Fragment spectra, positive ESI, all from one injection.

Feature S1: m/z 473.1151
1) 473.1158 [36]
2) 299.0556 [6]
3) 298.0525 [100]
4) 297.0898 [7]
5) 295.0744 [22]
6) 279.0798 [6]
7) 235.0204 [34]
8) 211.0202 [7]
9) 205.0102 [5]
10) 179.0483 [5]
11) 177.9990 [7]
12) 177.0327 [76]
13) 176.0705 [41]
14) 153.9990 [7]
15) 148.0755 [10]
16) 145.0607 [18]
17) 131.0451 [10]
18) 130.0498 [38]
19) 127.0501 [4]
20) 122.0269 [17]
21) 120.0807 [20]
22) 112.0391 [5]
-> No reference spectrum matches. Candidate ion formulas, none certain: C18H25N4O7S2+, score 0.16. Low-mass fragments fit 145.0607 C5H9N2O3+, 130.0498 C5H8NO3+, 120.0807 C8H10N+. Often a marker: 120.0807 (phenylalanine immonium); isomers are possible. RT 174 s.

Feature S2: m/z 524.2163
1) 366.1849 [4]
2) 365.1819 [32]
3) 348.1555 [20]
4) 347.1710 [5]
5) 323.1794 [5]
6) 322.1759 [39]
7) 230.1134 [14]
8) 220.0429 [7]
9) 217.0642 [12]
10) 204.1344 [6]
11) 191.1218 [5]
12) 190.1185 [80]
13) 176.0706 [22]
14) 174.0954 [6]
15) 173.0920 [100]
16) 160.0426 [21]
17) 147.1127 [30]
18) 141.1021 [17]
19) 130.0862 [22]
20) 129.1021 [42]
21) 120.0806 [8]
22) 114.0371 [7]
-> Tentative composition C23H34N5O7S+. RT 201 s.
Ranked candidates for C23H33N5O7S [M+H]+: CC1(C)SC(C(NC(=O)Cc2ccccc2)C(=O)NCCCCC(NC(N)=O)C(=O)O)NC1C(=O)O (in silico) 11%; other 89%
Annotated peaks: 114.0371 C5H8NS+; 120.0806 C8H10N+; 129.1021 C6H13N2O+; 130.0862 C6H12NO2+; 141.1021 C7H13N2O+; 147.1127 C6H15N2O2+; 173.0920 C7H13N2O3+; 190.1185 C7H16N3O3+; 204.1344 C8H18N3O3+; 230.1134 C9H16N3O4+; 322.1759 C16H24N3O4+; 347.1710 C17H23N4O4+ (loss of C6H11NO3S); 365.1819 C17H25N4O5+ (loss of C6H9NO2S)

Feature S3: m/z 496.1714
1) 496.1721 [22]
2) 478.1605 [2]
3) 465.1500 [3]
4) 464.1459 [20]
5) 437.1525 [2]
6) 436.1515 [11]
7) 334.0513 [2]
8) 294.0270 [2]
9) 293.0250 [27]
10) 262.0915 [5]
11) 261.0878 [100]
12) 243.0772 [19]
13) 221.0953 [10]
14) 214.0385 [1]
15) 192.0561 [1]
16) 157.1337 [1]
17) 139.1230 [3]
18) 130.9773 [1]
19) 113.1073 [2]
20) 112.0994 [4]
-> Tentative composition C25H26N3O8+. RT 106 s.
Ranked candidates for C25H25N3O8 [M+H]+: COc1cc(C(CC=C(C)C)OC(=O)c2ccc([N+](=O)[O-])cc2)c(OC)c2c(N=O)ccc(NO)c12 29%; other 71%
Annotated peaks: 221.0953 C16H13O+; 243.0772 C13H11N2O3+; 261.0878 C13H13N2O4+; 464.1459 C24H22N3O7+ (loss of CH4O); 496.1721 C25H26N3O8+ (precursor)

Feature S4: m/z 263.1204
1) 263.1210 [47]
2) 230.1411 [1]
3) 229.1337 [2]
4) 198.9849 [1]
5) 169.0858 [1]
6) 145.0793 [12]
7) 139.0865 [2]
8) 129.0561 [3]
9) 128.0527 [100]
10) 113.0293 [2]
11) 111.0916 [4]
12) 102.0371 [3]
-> Tentative composition C14H19N2OS+. RT 179 s.
Annotated peaks: 128.0527 C6H10NS+ (loss of C8H9NO); 145.0793 C6H13N2S+ (loss of C8H6O); 263.1210 C14H19N2OS+ (precursor)

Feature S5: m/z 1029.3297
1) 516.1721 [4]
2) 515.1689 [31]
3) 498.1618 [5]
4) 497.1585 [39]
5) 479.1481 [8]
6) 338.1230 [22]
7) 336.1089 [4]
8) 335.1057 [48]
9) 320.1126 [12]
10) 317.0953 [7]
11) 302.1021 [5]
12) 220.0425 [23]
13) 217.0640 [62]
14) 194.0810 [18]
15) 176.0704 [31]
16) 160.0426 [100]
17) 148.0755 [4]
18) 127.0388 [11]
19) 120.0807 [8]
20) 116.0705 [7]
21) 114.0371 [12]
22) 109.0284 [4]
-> Tentative composition C44H61N4O20S2+. This ion alone may not settle the call. RT 185 s.
Annotated peaks: 109.0284 C6H5O2+; 114.0371 C5H8NS+; 116.0705 C5H10NO2+; 120.0807 C8H10N+; 127.0388 C6H7O3+; 194.0810 C10H12NO3+

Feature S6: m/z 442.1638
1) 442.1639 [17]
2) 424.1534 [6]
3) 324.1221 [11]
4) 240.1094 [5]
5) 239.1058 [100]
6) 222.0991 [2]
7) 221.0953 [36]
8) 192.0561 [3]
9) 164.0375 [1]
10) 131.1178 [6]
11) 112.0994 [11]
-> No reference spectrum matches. Candidate ion formulas, none certain: C19H28N3O7S+, score 0.69. The first would be C19H27N3O7S as [M+H]+. Assuming C19H28N3O7S+: main product ions: 424.1534 C19H26N3O6S+, 324.1221 C11H22N3O6S+, 131.1178 C6H15N2O+. RT 109 s.

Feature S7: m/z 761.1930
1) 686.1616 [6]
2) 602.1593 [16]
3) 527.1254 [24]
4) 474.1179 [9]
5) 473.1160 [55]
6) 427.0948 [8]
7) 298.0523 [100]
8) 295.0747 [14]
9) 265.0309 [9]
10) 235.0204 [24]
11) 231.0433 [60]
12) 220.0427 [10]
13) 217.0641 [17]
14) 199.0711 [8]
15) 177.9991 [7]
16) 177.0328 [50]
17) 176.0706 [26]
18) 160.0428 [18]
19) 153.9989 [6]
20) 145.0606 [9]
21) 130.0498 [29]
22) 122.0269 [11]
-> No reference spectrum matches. No formula scored well. Low-mass fragments fit 145.0606 C5H9N2O3+, 130.0498 C5H8NO3+. RT 171 s.

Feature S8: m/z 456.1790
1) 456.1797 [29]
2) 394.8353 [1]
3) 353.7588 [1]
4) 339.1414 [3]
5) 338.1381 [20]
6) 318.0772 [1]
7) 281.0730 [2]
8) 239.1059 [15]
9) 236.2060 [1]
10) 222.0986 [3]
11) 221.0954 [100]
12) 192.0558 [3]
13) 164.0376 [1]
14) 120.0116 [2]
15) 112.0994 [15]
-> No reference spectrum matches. No formula scored well. RT 109 s.

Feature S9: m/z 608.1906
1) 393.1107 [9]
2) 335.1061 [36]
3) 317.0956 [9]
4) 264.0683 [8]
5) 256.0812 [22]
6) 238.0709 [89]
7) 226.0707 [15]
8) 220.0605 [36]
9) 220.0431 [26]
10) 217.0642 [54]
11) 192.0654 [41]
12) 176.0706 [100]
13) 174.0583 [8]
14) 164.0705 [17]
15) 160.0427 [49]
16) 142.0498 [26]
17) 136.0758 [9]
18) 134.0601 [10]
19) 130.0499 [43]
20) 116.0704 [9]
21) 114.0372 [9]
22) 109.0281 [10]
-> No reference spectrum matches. Candidate ion formulas, none certain: C27H34N3O11S+, score 0.15. Low-mass fragments fit 142.0498 C6H8NO3+, 136.0758 C8H10NO+, 130.0499 C5H8NO3+, 116.0704 C5H10NO2+, 109.0281 C6H5O2+. RT 209 s.

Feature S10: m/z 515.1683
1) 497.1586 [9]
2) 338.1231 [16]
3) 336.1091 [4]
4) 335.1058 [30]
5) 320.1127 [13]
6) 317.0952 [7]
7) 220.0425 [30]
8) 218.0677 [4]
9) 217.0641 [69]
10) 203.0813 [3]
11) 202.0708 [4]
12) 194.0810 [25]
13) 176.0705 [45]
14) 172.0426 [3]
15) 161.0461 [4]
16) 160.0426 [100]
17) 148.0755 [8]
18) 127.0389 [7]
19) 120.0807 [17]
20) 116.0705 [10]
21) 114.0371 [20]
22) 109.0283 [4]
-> Ion C22H31N2O10S+, likely [M+H]+ of C22H30N2O10S; structure open. This ion alone may not settle the call. RT 175 s.
Annotated peaks: 109.0283 C6H5O2+; 114.0371 C5H8NS+; 116.0705 C5H10NO2+; 120.0807 C8H10N+; 127.0389 C6H7O3+; 148.0755 C9H10NO+; 194.0810 C10H12NO3+; 317.0952 C16H17N2O3S+ (loss of C6H14O7); 320.1127 C16H18NO6+ (loss of C6H13NO4S); 335.1058 C16H19N2O4S+ (loss of C6H12O6); 338.1231 C16H20NO7+ (loss of C6H11NO3S); 497.1586 C22H29N2O9S+ (loss of H2O)

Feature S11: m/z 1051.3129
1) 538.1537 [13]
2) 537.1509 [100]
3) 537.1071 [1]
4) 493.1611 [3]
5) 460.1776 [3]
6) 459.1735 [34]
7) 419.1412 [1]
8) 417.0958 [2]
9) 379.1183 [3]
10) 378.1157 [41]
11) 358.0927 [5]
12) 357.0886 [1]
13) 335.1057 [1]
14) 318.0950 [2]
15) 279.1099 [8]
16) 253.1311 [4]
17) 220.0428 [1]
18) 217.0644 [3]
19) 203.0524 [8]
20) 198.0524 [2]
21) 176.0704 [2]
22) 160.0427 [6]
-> Tentative composition C44H60N4NaO20S2+. This ion alone may not settle the call. Much of the strong signal is not assigned to this ion. RT 187 s.

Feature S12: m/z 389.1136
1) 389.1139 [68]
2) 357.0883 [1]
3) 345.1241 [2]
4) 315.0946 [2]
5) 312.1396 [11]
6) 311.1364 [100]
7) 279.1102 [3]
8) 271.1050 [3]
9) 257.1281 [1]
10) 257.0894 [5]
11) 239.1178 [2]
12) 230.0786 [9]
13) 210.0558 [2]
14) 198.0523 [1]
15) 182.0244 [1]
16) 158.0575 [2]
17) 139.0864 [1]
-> [M+Na]+ of C17H22N2O5S, probably COC(=O)C(NC(=O)Cc1ccccc1)C1NC(C(=O)O)C(C)(C)S1. Class: Carboxylic acids and derivatives. RT 256 s.
Ranked candidates for C17H22N2O5S [M+Na]+: COC(=O)C(NC(=O)Cc1ccccc1)C1NC(C(=O)O)C(C)(C)S1 70%; other 30%
Annotated peaks: 230.0786 C11H13NNaO3+ (loss of C6H9NO2S); 257.0894 C12H14N2NaO3+ (loss of C5H8O2S); 311.1364 C16H20N2NaO3+ (loss of CH2O2S); 389.1139 C17H22N2NaO5S+ (precursor)

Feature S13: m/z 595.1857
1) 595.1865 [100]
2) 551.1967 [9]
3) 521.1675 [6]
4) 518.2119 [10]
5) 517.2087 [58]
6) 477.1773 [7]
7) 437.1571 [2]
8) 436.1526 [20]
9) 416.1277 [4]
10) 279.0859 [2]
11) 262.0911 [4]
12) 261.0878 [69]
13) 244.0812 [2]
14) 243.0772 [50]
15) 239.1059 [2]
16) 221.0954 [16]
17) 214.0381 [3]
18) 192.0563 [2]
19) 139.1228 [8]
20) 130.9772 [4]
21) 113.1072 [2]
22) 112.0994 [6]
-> Ion C24H36N4NaO8S2+, likely [M+Na]+ of C24H36N4O8S2; structure open. Class: Carboxylic acids and derivatives. This ion alone may not settle the call. RT 188 s.
Annotated peaks: 130.9772 C2H4NaO3S+; 139.1228 C8H15N2+; 477.1773 C20H30N4NaO6S+ (loss of C4H6O2S); 517.2087 C23H34N4NaO6S+ (loss of CH2O2S); 521.1675 C21H30N4NaO8S+ (loss of C3H6S); 551.1967 C23H36N4NaO6S2+ (loss of CO2); 595.1865 C24H36N4NaO8S2+ (precursor)

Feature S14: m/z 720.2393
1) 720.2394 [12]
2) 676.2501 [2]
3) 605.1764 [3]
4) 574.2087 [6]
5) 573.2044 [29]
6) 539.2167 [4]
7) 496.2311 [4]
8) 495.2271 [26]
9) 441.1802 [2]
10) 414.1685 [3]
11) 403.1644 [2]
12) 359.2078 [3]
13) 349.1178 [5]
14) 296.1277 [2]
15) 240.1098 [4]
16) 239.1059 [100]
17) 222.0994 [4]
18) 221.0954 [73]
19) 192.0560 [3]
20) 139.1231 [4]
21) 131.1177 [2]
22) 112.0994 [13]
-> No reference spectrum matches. Candidate ion formulas, none certain: C36H38N3O13+, score 0.11. RT 141 s.

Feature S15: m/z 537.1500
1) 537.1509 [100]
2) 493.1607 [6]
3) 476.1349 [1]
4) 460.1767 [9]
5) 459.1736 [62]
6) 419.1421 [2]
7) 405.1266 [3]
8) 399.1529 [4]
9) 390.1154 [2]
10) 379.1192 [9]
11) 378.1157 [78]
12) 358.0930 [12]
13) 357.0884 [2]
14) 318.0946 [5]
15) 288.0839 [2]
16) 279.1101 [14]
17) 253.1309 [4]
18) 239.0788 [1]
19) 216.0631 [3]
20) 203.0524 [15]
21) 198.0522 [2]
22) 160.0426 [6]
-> Ion C22H30N2NaO10S+, likely [M+Na]+ of C22H30N2O10S; structure open. RT 182 s.
Ranked candidates for C22H30N2O10S [M+Na]+: CC1(C)SC(C(NC(=O)Cc2ccccc2)C(=O)OCC(O)C(O)C(O)C(O)C=O)NC1C(=O)O (in silico) 9%; CC1(C)SC2C(NC(=O)C(OC3OC(CO)C(O)C(O)C3O)C3=CCC=CC3)C(=O)N2C1C(=O)O (in silico) 4%; other 87%
Annotated peaks: 253.1309 C14H18N2NaO+; 279.1101 C15H16N2NaO2+; 358.0930 C13H21NNaO7S+ (loss of C9H9NO3); 378.1157 C16H21NNaO8+ (loss of C6H9NO2S); 399.1529 C19H24N2NaO6+ (loss of C3H6O4S); 459.1736 C21H28N2NaO8+ (loss of CH2O2S); 493.1607 C21H30N2NaO8S+ (loss of CO2); 537.1509 C22H30N2NaO10S+ (precursor)

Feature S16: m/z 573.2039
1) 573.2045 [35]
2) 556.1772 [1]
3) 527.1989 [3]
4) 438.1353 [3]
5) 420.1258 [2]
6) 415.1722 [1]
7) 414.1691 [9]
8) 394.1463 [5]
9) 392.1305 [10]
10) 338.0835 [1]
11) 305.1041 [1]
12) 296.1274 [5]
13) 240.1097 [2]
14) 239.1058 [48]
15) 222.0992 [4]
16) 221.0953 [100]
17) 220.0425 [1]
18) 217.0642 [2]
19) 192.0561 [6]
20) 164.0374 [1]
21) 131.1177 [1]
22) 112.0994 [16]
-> Ion C24H37N4O8S2+, likely [M+H]+ of C24H36N4O8S2; structure open. Class: Carboxylic acids and derivatives. RT 118 s.
Ranked candidates for C24H36N4O8S2 [M+H]+: CC1(C)SC(C(NC(=O)Cc2ccccc2)C(=O)OCCN2CCN(CCS(=O)(=O)O)CC2)NC1C(=O)O (in silico) 13%; other 87%
Annotated peaks: 414.1691 C18H28N3O6S+ (loss of C6H9NO2S); 573.2045 C24H37N4O8S2+ (precursor)

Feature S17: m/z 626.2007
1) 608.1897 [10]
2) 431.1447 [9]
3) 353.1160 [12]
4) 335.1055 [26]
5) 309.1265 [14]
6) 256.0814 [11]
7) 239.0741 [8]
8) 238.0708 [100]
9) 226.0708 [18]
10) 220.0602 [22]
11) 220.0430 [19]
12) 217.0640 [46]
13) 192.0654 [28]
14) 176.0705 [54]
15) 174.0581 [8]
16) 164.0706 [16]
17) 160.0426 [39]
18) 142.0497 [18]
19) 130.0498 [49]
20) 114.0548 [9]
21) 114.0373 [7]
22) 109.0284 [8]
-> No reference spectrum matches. No formula scored well. Low-mass fragments fit 142.0497 C6H8NO3+, 130.0498 C5H8NO3+, 114.0548 C5H8NO2+, 109.0284 C6H5O2+. RT 207 s.

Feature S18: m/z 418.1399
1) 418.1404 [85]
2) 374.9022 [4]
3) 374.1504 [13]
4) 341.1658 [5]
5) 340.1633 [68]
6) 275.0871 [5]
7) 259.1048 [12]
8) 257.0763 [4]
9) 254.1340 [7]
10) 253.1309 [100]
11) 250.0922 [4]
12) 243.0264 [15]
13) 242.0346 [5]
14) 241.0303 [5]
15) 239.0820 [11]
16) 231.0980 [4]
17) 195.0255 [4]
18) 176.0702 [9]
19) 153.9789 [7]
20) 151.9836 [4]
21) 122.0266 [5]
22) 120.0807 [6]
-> Ion C18H25N3NaO5S+, likely [M+Na]+ of C18H25N3O5S; structure open. Class: Carboxylic acids and derivatives. This ion alone may not settle the call. RT 176 s.
Annotated peaks: 120.0807 C8H10N+; 122.0266 C3H8NO2S+; 231.0980 C9H15N2O5+ (loss of C9H10NNaS); 241.0303 C12H10NaO2S+ (loss of C6H15N3O3); 243.0264 C11H8NaO5+ (loss of C7H17N3S); 253.1309 C14H18N2NaO+ (loss of C4H7NO4S); 259.1048 C12H16N2NaO3+ (loss of C6H9NO2S); 340.1633 C17H23N3NaO3+ (loss of CH2O2S); 374.1504 C17H25N3NaO3S+ (loss of CO2); 418.1404 C18H25N3NaO5S+ (precursor)

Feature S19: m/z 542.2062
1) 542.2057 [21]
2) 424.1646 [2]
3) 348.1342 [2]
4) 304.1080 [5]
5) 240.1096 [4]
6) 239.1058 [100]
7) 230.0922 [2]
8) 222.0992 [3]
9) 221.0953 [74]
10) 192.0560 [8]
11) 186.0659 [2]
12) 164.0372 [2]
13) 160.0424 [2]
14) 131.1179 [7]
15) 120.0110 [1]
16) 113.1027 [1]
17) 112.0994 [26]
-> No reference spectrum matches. Candidate ion formulas, none certain: C26H32N5O6S+, score 0.09. Low-mass fragments fit 131.1179 C6H15N2O+. RT 208 s.

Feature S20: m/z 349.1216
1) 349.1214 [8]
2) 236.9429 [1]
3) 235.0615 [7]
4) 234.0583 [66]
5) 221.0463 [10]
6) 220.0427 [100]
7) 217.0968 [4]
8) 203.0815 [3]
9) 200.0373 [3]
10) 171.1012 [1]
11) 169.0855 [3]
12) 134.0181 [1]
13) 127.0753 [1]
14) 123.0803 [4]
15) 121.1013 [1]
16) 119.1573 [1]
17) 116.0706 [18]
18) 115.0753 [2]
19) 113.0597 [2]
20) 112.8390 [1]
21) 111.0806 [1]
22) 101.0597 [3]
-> Tentative composition C17H21N2O4S+. RT 247 s.
Annotated peaks: 116.0706 C5H10NO2+; 217.0968 C12H13N2O2+ (loss of C5H8O2S); 234.0583 C12H12NO2S+ (loss of C5H9NO2); 349.1214 C17H21N2O4S+ (precursor)

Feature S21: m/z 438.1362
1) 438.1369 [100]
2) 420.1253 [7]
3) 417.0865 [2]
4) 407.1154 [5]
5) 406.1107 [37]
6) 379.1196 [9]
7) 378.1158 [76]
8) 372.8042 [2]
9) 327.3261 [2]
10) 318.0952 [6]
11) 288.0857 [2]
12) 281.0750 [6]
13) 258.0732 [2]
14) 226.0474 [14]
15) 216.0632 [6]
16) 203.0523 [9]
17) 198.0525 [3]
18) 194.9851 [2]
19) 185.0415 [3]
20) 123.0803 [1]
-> Ion C18H25NNaO10+, likely [M+Na]+ of C18H25NO10; structure open. RT 108 s.
Annotated peaks: 198.0525 C10H9NNaO2+; 203.0523 C6H12NaO6+; 216.0632 C10H11NNaO3+; 226.0474 C11H9NNaO3+; 318.0952 C14H17NNaO6+ (loss of C4H8O4); 378.1158 C16H21NNaO8+ (loss of C2H4O2); 406.1107 C17H21NNaO9+ (loss of CH4O); 420.1253 C18H23NNaO9+ (loss of H2O); 438.1369 C18H25NNaO10+ (precursor)

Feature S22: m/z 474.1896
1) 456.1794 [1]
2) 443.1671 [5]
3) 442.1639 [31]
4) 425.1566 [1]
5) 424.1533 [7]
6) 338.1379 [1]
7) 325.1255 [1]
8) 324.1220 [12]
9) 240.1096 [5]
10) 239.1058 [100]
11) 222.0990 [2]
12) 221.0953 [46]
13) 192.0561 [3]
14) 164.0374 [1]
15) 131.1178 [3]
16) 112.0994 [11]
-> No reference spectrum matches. Candidate ion formulas, none certain: C20H32N3O8S+, score 0.51. The first would be C20H31N3O8S as [M+H]+. Assuming C20H32N3O8S+: fragments: 442.1639 C19H28N3O7S+, 424.1533 C19H26N3O6S+. Neutral losses: CH4O to 442.1639. RT 108 s.

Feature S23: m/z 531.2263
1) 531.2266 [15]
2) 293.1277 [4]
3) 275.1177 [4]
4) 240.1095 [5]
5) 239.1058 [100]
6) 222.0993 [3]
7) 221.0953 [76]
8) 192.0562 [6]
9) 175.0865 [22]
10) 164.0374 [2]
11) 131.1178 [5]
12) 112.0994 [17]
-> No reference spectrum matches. Candidate ion formulas, none certain: C32H32N2NaO4+, score 0.37; C34H31N2O4+, score 0.09. Low-mass fragments fit 131.1178 C6H15N2O+. RT 251 s.

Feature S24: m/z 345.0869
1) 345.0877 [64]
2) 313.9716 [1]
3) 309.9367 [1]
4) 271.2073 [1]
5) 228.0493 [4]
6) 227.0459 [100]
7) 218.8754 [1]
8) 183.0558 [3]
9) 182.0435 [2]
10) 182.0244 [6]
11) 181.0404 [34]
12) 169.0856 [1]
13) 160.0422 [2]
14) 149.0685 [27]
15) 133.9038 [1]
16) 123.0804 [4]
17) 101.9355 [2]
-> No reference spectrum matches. Candidate ion formulas, none certain: C20H13N2O4+, score 0.61. The first would be C20H12N2O4 as [M+H]+. RT 163 s.

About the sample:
Organism: Mus musculus
Acquired on: Q Exactive
Study design: Primary mouse neuronal cultures were fractionated by C18 reversed-phase chromatography and the collected fractions analysed by untargeted LC-MS/MS.
Extract: methanol-water (1:1), C18 fractions
Method: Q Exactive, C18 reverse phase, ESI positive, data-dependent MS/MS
Material: primary neuronal culture
Data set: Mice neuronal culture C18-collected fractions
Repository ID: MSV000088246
